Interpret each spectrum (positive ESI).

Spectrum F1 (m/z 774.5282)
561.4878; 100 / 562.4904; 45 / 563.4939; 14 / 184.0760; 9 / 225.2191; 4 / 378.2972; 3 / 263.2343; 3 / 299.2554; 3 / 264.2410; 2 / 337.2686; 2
Tentative composition C41H77NO10P+. Confidence 0.76. Observed at 10.2 min.
Peaks:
561.4878 C36H65O4+
184.0760 C12H10NO+

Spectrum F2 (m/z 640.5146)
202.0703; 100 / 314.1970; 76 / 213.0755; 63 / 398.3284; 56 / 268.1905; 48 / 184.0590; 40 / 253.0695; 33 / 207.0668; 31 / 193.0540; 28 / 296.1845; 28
Likely formula C37H69NO7 ([M+H]+, ion C37H70NO7+). This scan alone may not settle the call. Confidence 0.84. Observed at 10.3 min.
Peaks:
314.1970 C16H28NO5+
296.1845 C16H26NO4+
268.1905 C15H26NO3+
253.0695 C12H13O6+
213.0755 C10H13O5+
202.0703 C8H12NO5+

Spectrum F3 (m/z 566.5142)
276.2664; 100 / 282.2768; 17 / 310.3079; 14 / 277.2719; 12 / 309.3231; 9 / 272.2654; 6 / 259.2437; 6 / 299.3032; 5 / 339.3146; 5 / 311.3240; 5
Tentative composition C35H68NO4+. Observed at 10.4 min.

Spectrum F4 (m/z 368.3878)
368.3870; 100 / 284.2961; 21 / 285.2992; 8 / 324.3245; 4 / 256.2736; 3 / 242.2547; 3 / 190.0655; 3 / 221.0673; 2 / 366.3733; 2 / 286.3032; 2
Tentative composition C24H50NO+. This scan alone may not settle the call. Observed at 10.4 min.

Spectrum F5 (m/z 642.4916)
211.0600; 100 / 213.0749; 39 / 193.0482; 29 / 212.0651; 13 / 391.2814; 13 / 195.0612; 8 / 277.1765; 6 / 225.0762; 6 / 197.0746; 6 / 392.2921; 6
Likely formula C36H64O8 ([M+NH4]+, ion C36H68NO8+). This ion alone may not settle the call. Confidence 0.80. Observed at 10.4 min.
Peaks:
225.0762 C11H13O5+
213.0749 C10H13O5+
211.0600 C10H11O5+

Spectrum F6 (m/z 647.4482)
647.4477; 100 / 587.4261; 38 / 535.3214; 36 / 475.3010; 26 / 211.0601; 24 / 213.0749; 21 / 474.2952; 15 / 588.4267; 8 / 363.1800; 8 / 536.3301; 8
Likely formula C36H64O8 ([M+Na]+, ion C36H64NaO8+). This scan alone may not settle the call. Confidence 0.81. Observed at 10.4 min.
Peaks:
647.4477 C36H64NaO8+ precursor
587.4261 C34H60NaO6+ (loss of C2H4O2)
536.3301 C28H49NaO8+•
535.3214 C28H48NaO8+ (loss of C8H16)
475.3010 C26H44NaO6+ (loss of C10H20O2)
474.2952 C26H43NaO6+•
213.0749 C10H13O5+
211.0601 C10H11O5+

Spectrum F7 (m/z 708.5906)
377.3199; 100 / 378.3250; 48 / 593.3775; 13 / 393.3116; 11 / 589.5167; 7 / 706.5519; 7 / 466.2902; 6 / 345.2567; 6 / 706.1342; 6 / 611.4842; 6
Likely formula C46H74O4 ([M+NH4]+, ion C46H78NO4+). Likely class: Steroids and steroid derivatives. This scan alone may not settle the call. Confidence 0.86. Observed at 10.5 min.
Peaks:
589.5167 C38H69O4+ (loss of C8H9N)
377.3199 C28H41+
345.2567 C26H33+

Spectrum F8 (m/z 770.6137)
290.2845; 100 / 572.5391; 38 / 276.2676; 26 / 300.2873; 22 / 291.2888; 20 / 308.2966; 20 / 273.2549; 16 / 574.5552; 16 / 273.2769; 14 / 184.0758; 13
Tentative composition C44H84NO9+. Confidence 0.74. Observed at 10.5 min.
Peaks:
574.5552 C38H72NO2+ (loss of C6H12O7)
572.5391 C38H70NO2+ (loss of C6H14O7)
290.2845 C20H36N+
276.2676 C19H34N+
184.0758 C12H10NO+

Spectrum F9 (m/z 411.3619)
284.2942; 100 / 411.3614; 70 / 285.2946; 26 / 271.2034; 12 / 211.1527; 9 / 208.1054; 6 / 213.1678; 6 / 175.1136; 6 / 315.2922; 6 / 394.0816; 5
Tentative composition C29H47O+. This scan alone may not settle the call. Much of the strong signal is not assigned to this ion. Observed at 10.6 min.

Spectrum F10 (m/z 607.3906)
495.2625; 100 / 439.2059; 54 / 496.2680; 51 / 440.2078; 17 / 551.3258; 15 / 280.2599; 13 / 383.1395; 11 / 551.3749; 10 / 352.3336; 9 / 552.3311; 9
Tentative composition C38H56O4P+. This scan alone may not settle the call. Observed at 10.6 min.

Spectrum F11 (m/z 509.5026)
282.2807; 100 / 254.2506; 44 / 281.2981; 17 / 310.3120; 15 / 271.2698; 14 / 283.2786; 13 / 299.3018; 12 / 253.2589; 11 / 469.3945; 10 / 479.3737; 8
Tentative composition C32H65N2O2+. This scan alone may not settle the call. Observed at 10.6 min.

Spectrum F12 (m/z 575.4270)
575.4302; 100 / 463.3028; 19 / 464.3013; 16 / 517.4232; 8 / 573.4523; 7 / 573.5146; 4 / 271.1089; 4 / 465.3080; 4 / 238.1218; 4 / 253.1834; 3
Tentative composition C33H60NaO6+. This scan alone may not settle the call. Observed at 10.7 min.

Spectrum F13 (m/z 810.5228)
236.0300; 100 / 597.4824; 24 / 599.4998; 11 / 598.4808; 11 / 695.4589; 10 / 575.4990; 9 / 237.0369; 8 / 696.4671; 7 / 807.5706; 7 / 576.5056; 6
Likely formula C42H78NO10P ([M+Na]+, ion C42H78NNaO10P+). Confidence 0.89. Observed at 10.7 min.
Ranked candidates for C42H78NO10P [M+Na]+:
CCCCCC=CCC=CCCCCCCCC(=O)OC(COC(=O)CCCCCCCCCCCCCCC)COP(=O)(O)OCCNC(C)C(=O)O, p=30%
something else, p=70%
Peaks:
599.4998 C37H68NaO4+
575.4990 C35H68NaO4+
236.0300 C5H12NNaO6P+

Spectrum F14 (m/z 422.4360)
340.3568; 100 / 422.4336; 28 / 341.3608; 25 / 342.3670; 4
Likely formula C28H55NO ([M+H]+, ion C28H56NO+). Confidence 0.75. Observed at 10.8 min.
Ranked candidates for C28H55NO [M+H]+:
N-cyclohexyldocosanamide, CCCCCCCCCCCCCCCCCCCCCC(=O)NC1CCCCC1, p=31%
something else, p=69%
Peaks:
422.4336 C28H56NO+ precursor
340.3568 C22H46NO+ (loss of C6H10)

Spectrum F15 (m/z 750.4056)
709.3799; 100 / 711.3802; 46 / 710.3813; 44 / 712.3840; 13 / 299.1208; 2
Formula candidates: C37H61NNaO13+, score 0.09. Observed at 10.9 min.

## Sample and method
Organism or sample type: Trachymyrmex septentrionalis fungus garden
Instrument: maXis
Material: fungus garden
Extract: dichloromethane/methanol
Method: C18 reversed phase, ESI, maXis Q-TOF
Dataset: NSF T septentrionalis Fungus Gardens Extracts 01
